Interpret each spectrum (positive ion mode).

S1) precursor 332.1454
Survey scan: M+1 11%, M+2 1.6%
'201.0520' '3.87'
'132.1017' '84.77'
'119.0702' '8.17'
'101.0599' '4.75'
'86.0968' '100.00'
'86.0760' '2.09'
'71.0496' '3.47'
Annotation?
Tentative formulas, best first: C11H27NO8P+ (92% of fragment height). By mass alone: 119.0702 C5H11O3+, 86.0968 C5H12N+. Retention time: 5.3 min. CE 35.

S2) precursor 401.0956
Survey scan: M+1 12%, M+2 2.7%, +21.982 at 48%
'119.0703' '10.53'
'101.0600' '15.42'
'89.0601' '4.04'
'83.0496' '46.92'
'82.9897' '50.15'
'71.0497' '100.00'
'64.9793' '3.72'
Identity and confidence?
[2M+H]+ of C5H13O6P; best candidate, uncertain: OCC(CO)(CO)COP(O)O. Another ion of the same compound would help confirm this. Confidence 0.67. Retention time: 5.4 min. CE 70.
Assigned peaks: 71.0497 C4H7O+; 82.9897 H4O3P+; 83.0496 C5H7O+; 89.0601 C4H9O2+; 101.0600 C5H9O2+; 119.0703 C5H11O3+

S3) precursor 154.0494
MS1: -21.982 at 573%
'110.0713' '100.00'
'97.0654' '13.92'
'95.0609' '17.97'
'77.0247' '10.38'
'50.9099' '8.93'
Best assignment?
Ion formula probably C7H8NO3+. Some main peaks are unassigned, so the spectrum may be mixed. Retention time: 5.5 min. CE 35.

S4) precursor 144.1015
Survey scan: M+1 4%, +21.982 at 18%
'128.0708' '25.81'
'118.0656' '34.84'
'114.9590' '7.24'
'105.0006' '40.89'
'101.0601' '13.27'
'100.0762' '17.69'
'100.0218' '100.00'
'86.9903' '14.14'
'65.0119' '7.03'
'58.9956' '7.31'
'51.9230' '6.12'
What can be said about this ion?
Ion formula probably C7H14NO2+. Some main peaks are unassigned, so the spectrum may be mixed. Retention time: 5.5 min. CE 35.

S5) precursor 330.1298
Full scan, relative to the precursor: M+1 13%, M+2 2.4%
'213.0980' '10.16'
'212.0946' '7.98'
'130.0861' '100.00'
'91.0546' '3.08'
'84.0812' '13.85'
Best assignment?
By mass alone: 84.0812 C5H10N+. Retention time: 5.7 min. CE 35.

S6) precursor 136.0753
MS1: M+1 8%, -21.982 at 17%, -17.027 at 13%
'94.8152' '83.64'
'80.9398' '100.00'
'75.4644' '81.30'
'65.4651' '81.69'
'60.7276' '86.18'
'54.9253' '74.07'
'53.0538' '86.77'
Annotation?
Ion formula probably C8H10NO+. Some main peaks are unassigned, so the spectrum may be mixed. Retention time: 6.0 min. CE 35.

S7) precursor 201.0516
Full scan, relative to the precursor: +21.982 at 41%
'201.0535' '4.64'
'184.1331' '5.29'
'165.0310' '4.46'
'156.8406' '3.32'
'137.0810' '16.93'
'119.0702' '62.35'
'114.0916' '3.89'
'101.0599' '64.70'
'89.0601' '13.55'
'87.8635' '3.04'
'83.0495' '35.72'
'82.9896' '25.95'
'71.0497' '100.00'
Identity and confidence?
[M+H]+ of C5H13O6P, probably OCC(CO)(CO)COP(O)O. Confidence 0.72. Retention time: 6.1 min. CE 35.
Possible structures for C5H13O6P [M+H]+ (probability): 72% OCC(CO)(CO)COP(O)O; 28% not listed
Assigned peaks: 71.0497 C4H7O+; 82.9896 H4O3P+; 83.0495 C5H7O+; 89.0601 C4H9O2+; 101.0599 C5H9O2+; 119.0702 C5H11O3+ (piece *CC(CO)(CO)CO); 165.0310 C5H10O4P+; 201.0535 C5H14O6P+ precursor

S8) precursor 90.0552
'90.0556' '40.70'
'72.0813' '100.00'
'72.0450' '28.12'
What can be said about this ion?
The ion is C3H8NO2+. Retention time: 6.4 min. CE 35.

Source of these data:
Organism or sample type: Mus musculus
Mass spectrometer: Thermo Q Exactive Orbitrap
Study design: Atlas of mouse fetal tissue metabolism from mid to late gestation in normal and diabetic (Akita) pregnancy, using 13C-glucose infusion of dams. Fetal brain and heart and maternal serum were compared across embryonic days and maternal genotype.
Health: normal pregnancy (euglycemic)
Treatment: 13C-glucose infusion of dam for 3 hours
Time: embryonic day 15
Material: maternal serum
Genotype: wild type dam
Study: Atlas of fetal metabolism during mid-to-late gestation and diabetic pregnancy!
